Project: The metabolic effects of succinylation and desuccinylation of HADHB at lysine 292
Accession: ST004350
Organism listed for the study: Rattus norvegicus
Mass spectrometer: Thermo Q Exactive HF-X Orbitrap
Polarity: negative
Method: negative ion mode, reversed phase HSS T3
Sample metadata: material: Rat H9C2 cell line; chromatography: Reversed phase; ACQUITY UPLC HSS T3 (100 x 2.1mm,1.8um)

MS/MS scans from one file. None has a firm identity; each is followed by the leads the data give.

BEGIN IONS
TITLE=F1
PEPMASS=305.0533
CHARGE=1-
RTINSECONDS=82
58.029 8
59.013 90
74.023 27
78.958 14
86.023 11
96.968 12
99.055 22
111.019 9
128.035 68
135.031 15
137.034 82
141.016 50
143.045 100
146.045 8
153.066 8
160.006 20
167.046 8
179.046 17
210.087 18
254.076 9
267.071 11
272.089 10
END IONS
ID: Low-mass fragments fit 143.045 C5H7N2O3-, 128.035 C5H6NO3-, 111.019 C4H3N2O2-, 99.055 C4H7N2O-, 86.023 C3H4NO2-, 74.023 C2H4NO2-, 59.013 C2H3O2-, 58.029 C2H4NO-. Possible markers: 74.023 (glycinate).

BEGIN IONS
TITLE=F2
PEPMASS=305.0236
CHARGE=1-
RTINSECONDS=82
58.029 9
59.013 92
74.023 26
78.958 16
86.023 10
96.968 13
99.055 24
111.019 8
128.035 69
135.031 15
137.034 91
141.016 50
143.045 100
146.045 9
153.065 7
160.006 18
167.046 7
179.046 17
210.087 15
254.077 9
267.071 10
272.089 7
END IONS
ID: Low-mass fragments fit 143.045 C5H7N2O3-, 111.019 C4H3N2O2-, 99.055 C4H7N2O-, 86.023 C3H4NO2-, 74.023 C2H4NO2-, 58.029 C2H4NO-. Possible markers: 74.023 (glycinate).

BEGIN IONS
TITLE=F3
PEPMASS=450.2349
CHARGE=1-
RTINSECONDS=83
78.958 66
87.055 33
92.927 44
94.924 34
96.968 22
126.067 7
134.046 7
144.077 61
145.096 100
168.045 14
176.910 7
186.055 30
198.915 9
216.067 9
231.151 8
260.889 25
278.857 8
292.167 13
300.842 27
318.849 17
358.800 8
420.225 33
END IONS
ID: C21H32N5O6-; most likely C21H33N5O6 as [M-H]-. No structure assigned.

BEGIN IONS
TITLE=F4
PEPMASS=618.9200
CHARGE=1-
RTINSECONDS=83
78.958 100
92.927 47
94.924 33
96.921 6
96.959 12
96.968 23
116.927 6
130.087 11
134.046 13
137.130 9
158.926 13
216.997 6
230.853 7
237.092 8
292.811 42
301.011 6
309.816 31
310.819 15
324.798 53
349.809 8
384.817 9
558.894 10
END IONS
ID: Likely inorganic or metal-containing ion.

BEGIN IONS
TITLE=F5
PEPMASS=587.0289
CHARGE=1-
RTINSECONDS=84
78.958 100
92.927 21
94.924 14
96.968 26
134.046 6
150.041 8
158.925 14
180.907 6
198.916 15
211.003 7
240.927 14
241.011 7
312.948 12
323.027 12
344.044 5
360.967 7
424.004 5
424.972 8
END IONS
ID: Likely Uridine diphosphate glucose, O=c1nc(O)ccn1C1OC(COP(=O)(O)OP(=O)(O)OC2OC(CO)C(O)C(O)C2O)C(O)C1O or a close isomer (C15H24N2O17P2, [M+Na-2H]-). This ion alone may not settle the call.
Fragment ions: 78.958 = O3P- | 96.968 = H2O4P- | 240.927 = C2H4NaO8P2- | 241.011 = C3H12N2NaO5P2-

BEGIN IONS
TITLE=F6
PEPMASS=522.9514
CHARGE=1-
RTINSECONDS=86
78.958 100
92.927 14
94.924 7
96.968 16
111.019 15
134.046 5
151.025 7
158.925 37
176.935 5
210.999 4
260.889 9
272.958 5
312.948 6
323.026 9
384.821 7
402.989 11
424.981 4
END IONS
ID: Likely inorganic or metal-containing ion.

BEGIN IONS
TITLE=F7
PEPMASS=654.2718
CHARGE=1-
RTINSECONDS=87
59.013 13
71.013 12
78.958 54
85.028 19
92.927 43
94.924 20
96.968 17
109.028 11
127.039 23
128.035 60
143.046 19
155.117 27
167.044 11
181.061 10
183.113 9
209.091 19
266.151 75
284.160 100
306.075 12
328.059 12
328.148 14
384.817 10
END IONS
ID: Candidate ion formulas, none certain: C26H44N3O16- (74% of fragment height). Low-mass fragments fit 128.035 C5H6NO3-, 127.039 C6H7O3-, 85.028 C4H5O2-, 59.013 C2H3O2-.

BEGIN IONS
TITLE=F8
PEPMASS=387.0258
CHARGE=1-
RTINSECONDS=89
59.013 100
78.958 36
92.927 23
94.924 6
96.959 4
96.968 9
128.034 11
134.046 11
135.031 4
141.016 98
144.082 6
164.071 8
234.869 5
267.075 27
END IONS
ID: Probably not a sample metabolite as such: salt cluster ion, C10H15O10Na4-.

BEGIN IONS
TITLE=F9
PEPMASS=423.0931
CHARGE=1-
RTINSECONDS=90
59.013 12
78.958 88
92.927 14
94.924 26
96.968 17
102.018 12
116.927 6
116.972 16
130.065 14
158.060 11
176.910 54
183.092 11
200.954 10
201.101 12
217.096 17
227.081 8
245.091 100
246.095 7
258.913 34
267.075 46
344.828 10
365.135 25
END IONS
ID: Low-mass fragments fit 130.065 C9H8N-, 59.013 C2H3O2-.

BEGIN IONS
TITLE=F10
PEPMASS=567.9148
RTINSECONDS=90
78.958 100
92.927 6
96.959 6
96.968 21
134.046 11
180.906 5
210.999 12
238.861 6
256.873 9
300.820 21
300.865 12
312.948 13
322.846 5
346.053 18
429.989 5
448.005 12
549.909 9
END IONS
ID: Likely inorganic or metal-containing ion.

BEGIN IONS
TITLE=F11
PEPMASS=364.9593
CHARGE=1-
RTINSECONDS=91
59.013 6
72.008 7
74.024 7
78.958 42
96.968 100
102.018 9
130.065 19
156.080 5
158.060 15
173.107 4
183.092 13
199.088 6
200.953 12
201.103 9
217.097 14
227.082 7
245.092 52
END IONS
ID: Low-mass fragments fit 130.065 C9H8N-, 102.018 C3H4NO3-, 74.024 C2H4NO2-, 59.013 C2H3O2-.

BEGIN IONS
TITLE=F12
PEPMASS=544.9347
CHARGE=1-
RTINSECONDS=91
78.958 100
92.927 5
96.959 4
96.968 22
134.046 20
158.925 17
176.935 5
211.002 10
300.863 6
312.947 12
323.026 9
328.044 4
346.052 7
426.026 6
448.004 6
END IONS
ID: Likely inorganic or metal-containing ion.

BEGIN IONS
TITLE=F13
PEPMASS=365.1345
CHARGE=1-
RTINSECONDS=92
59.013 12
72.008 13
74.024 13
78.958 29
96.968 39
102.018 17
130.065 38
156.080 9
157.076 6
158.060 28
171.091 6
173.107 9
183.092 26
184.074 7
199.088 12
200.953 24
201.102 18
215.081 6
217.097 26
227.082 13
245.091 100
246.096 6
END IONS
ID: Tentatively Tryptophan 2-C-mannoside, NC(Cc1c(C2OC(CO)C(O)C(O)C2O)[nH]c2ccccc12)C(=O)O or a related isomer (C17H22N2O7, [M-H]-).
Fragment ions: 59.013 = C2H3O2- | 72.008 = C2H2NO2- | 74.024 = C2H4NO2- | 102.018 = C3H4NO3- | 130.065 = C9H8N- | 156.080 = C11H10N- | 157.076 = C10H9N2- | 158.060 = C10H8NO- | 171.091 = C11H11N2- | 173.107 = C11H13N2- | 183.092 = C12H11N2- | 184.074 = C12H10NO- | 201.102 = C12H13N2O- | 215.081 = C12H11N2O2- | 217.097 = C12H13N2O2- | 227.082 = C13H11N2O2- | 245.091 = C13H13N2O3-
Structure candidates for C17H22N2O7 [M-H]-, most likely first: Tryptophan 2-C-mannoside, NC(Cc1c(C2OC(CO)C(O)C(O)C2O)[nH]c2ccccc12)C(=O)O, p=0.12 | O=C(O)C1Cc2c([nH]c3ccccc23)C(C(O)C(O)C(O)C(O)CO)N1, p=0.07 | other, p=0.81

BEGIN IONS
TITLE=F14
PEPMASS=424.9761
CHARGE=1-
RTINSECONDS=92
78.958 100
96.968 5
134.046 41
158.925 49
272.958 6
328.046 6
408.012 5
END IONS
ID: [M+Na-2H]- of C9H14N2O12P2, probably Uridine 5'-diphosphate, O=c1ccn(C2OC(COP(=O)(O)OP(=O)(O)O)C(O)C2O)c(=O)[nH]1. Class: Pyrimidine nucleotides. This ion alone may not settle the call.
Fragment ions: 78.958 = O3P- metaphosphate | 96.968 = H2O4P- dihydrogen phosphate | 134.046 = C4H8NO4-

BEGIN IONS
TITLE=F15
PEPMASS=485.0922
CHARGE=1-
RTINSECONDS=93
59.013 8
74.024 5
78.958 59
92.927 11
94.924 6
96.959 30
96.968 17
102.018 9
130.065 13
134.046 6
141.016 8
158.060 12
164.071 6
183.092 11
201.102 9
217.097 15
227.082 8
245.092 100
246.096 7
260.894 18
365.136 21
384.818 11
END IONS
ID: Low-mass fragments fit 134.046 C5H4N5-, 130.065 C9H8N-, 102.018 C3H4NO3-, 74.024 C2H4NO2-, 59.013 C2H3O2-.

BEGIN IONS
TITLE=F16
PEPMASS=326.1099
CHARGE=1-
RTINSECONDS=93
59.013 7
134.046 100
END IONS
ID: [M+CH3COO]- of C10H13N5O4, probably Adenosine, Nc1ncnc2c1ncn2C1OC(CO)C(O)C1O. Class: Purine nucleosides.
Fragment ions: 59.013 = C2H3O2-
Structure candidates for C10H13N5O4 [M+CH3COO]-, most likely first: Adenosine, Nc1ncnc2c1ncn2C1OC(CO)C(O)C1O, p=0.72 | other, p=0.28

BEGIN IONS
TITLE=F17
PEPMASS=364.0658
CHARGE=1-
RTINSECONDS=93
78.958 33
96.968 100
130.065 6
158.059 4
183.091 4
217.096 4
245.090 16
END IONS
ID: C10H15N5O8P-; most likely C10H16N5O8P as [M-H]-. No structure assigned.
Fragment ions: 78.958 = O3P- | 96.968 = H2O4P-

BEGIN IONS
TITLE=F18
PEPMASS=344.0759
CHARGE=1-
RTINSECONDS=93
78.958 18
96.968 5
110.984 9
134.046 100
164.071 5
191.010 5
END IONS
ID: C11H15N5O6P-; most likely C11H16N5O6P as [M-H]-. No structure assigned.
Fragment ions: 78.958 = O3P- | 96.968 = H2O4P- | 110.984 = CH4O4P- | 164.071 = C9H10NO2- | 191.010 = C6H8O5P-
Structure candidates for C11H16N5O6P [M-H]-, most likely first: COP(=O)(O)OC1CC(n2cnc3c(N)ncnc32)OC1CO, p=0.07 | COP(=O)(O)OCC1OC(n2cnc3c(N)ncnc32)CC1O, p=0.03 | other, p=0.90

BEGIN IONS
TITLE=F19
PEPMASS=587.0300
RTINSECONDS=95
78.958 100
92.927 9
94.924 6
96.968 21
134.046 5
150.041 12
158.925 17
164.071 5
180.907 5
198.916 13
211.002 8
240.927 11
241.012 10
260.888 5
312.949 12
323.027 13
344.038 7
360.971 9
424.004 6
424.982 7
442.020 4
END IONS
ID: Likely Uridine diphosphate glucose, O=c1nc(O)ccn1C1OC(COP(=O)(O)OP(=O)(O)OC2OC(CO)C(O)C(O)C2O)C(O)C1O or a close isomer (C15H24N2O17P2, [M+Na-2H]-). Class: Pyrimidine nucleotides. This ion alone may not settle the call.
Fragment ions: 78.958 = O3P- | 96.968 = H2O4P- | 134.046 = C4H8NO4- | 150.041 = C7H6N2O2-• | 164.071 = C9H10NO2- | 240.927 = C2H4NaO8P2-

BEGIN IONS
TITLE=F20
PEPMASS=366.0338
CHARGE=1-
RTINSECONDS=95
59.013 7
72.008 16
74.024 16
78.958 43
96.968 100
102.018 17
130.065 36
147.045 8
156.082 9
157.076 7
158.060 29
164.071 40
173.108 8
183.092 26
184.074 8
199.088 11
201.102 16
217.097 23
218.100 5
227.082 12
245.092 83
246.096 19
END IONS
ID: Low-mass fragments fit 157.076 C10H9N2-, 130.065 C9H8N-, 102.018 C3H4NO3-, 74.024 C2H4NO2-, 59.013 C2H3O2-. Possible markers: 74.024 (glycinate).

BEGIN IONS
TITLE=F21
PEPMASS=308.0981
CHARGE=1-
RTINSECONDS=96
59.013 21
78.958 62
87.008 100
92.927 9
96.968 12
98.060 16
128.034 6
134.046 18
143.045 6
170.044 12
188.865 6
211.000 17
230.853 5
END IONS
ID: Tentatively N-acetylneuraminate, CC(=O)NC1C(O)CC(O)(C(=O)O)OC1C(O)C(O)CO or a related isomer (C11H19NO9, [M-H]-). Class: Organooxygen compounds.
Fragment ions: 59.013 = C2H3O2- | 87.008 = C3H3O3- | 98.060 = C5H8NO- | 128.034 = C5H6NO3- | 170.044 = C7H8NO4-
Structure candidates for C11H19NO9 [M-H]-, most likely first: N-acetylneuraminate, CC(=O)NC1C(O)CC(O)(C(=O)O)OC1C(O)C(O)CO, p=0.30 | Aceneuramic acid, CC(=O)NC(C(O)CC(=O)C(=O)O)C(O)C(O)C(O)CO, p=0.25 | CC(=O)NC(O)(CC(=O)C(=O)O)CC(O)C(O)C(O)CO, p=0.07 | CC(=O)NC1C(O)CC2(OC1C(O)C(O)CO)OC2(O)O, p=0.07 | O=CCNC(C(O)CC(=O)C(=O)O)C(O)C(O)C(O)CO, p=0.04 | other, p=0.27

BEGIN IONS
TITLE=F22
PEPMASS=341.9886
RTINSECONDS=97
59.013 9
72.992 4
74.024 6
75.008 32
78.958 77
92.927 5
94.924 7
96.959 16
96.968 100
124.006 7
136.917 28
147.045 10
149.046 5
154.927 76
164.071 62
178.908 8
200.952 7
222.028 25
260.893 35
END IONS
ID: Low-mass fragments fit 75.008 C2H3O3-, 74.024 C2H4NO2-, 59.013 C2H3O2-.
